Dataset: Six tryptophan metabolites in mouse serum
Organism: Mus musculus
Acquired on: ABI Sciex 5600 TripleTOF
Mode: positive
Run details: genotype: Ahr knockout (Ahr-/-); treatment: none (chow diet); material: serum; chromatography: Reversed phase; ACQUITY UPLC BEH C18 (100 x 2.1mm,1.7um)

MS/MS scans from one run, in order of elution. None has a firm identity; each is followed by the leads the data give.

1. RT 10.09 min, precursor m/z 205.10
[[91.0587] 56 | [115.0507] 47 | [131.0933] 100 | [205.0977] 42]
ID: Likely inorganic or metal-containing ion. This scan alone may not settle the call.

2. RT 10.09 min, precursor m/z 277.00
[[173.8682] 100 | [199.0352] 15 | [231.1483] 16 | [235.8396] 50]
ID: Likely inorganic or metal-containing ion. This scan alone may not settle the call.

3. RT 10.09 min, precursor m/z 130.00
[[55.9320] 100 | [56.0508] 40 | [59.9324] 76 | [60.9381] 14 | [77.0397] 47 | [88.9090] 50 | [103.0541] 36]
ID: Likely inorganic or metal-containing ion.

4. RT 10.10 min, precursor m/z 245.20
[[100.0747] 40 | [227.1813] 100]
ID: Likely inorganic or metal-containing ion. This scan alone may not settle the call.

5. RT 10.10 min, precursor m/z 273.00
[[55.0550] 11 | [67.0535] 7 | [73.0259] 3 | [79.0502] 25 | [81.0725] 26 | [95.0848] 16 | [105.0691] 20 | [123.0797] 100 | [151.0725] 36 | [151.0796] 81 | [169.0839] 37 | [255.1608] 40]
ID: Likely inorganic or metal-containing ion. This scan alone may not settle the call.

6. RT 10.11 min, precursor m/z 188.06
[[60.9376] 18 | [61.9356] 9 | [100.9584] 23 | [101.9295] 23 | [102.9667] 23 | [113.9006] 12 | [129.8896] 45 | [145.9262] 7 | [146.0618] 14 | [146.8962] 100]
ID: Likely inorganic or metal-containing ion.

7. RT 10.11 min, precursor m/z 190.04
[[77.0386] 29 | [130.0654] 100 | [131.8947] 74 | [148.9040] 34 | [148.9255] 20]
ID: Likely inorganic or metal-containing ion. This scan alone may not settle the call.

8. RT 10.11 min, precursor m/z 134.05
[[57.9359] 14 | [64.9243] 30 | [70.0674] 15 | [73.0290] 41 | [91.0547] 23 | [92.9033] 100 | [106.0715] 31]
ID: Likely inorganic or metal-containing ion. This scan alone may not settle the call.
